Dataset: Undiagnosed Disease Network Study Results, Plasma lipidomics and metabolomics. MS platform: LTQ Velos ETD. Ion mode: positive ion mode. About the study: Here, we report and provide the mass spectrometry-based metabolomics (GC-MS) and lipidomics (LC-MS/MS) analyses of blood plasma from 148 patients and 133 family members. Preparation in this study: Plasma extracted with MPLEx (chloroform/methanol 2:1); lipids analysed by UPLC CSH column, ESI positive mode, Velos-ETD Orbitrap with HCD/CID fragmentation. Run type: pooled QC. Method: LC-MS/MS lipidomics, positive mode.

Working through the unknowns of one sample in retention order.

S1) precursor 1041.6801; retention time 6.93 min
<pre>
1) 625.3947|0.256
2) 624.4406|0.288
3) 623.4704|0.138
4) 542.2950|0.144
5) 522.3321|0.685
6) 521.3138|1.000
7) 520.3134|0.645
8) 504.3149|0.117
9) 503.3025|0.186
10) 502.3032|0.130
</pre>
Tentative composition C52H101N2O14P2+. What was isolated is the M+2 isotope of that ion.

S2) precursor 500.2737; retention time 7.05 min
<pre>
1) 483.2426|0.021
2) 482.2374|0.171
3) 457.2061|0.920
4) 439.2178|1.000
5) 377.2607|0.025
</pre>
Composition C23H44NNaO7P+; not identified further. This scan alone may not settle the call.

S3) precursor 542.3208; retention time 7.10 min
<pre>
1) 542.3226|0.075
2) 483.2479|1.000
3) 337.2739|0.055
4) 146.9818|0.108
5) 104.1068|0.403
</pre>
Ion C26H50NNaO7P+, likely [M+Na]+ of C26H50NO7P; structure open. Class: Glycerophospholipids. Estimated probability 0.97.
Peaks: 104.1068 C5H14NO+; 146.9818 C2H5NaO4P+; 337.2739 C21H37O3+; 483.2479 C23H41NaO7P+ (loss of C3H9N); 542.3226 C26H50NNaO7P+ precursor

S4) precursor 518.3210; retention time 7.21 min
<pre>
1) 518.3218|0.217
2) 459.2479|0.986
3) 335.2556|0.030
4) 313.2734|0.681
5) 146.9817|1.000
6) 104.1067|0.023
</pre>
A weak lead: LPC 16:0, C24H50NO7P, [M+Na]+. Estimated probability 0.64.
Peaks: 146.9817 C2H5NaO4P+; 313.2734 C19H37O3+; 459.2479 C21H41NaO7P+ (loss of C3H9N); 518.3218 C24H50NNaO7P+ precursor

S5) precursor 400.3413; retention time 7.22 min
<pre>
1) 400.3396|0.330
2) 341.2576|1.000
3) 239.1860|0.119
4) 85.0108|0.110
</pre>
Composition C23H46NO4+; not identified further. This scan alone may not settle the call.

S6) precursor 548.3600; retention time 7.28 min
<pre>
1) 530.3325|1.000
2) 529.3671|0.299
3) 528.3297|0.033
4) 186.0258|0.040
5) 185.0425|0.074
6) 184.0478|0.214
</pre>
Tentative composition C28H53NO7P+. What was isolated is the M+2 isotope of that ion.

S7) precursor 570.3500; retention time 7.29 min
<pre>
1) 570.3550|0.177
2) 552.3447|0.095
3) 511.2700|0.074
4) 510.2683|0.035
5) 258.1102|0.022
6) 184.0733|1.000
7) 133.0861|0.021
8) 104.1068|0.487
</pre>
Candidate ion formulas, none certain: C30H49N3NaO6+ (81% of fragment height). Low-mass fragments fit 104.1068 C5H14NO+. Often a marker: 104.1068 (choline); isomers are possible.

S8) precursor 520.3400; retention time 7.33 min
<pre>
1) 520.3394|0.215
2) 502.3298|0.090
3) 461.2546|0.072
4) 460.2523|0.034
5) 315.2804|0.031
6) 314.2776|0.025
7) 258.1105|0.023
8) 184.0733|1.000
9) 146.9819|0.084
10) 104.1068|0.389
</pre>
Ion C26H51NO7P+, likely [M+H]+ of C26H50NO7P; structure open. Class: Glycerophospholipids. Estimated probability 0.95.
Peaks: 104.1068 C5H14NO+; 184.0733 C5H15NO4P+; 502.3298 C26H49NO6P+ (loss of H2O); 520.3394 C26H51NO7P+ precursor

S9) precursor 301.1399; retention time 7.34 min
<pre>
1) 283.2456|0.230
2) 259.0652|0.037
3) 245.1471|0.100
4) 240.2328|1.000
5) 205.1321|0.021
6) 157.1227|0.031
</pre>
Composition C16H22NaO4+; not identified further. This ion alone may not settle the call.

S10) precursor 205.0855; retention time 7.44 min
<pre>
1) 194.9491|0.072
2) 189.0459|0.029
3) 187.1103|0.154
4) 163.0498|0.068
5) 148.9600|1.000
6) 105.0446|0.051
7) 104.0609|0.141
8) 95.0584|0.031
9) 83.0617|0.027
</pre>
Tentative composition C12H13O3+. This scan alone may not settle the call. Some main peaks are unassigned, so the spectrum may be mixed.

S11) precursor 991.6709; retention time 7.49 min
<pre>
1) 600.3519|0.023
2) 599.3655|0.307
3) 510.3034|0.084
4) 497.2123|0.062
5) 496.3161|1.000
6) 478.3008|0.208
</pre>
Composition C48H101N2O14P2+; not identified further. This scan alone may not settle the call. Estimated probability 0.96.

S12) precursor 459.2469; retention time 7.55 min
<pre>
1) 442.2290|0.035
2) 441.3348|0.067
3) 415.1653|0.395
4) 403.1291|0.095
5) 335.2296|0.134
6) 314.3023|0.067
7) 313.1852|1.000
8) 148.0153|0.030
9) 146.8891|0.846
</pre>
Tentative composition C21H41NaO7P+. This scan alone may not settle the call.

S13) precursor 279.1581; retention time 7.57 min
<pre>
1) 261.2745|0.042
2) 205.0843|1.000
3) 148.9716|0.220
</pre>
Composition C16H23O4+; not identified further. This scan alone may not settle the call.

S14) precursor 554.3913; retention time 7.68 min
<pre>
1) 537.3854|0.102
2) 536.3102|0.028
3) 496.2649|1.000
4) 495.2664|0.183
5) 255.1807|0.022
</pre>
Tentative composition C26H57N3O7P+. This scan alone may not settle the call. Some main peaks are unassigned, so the spectrum may be mixed.

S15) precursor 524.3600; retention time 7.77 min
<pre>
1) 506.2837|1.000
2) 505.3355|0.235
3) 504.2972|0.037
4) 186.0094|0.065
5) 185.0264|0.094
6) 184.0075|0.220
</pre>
Tentative composition C26H53NO7P+. What was isolated is the M+2 isotope of that ion.
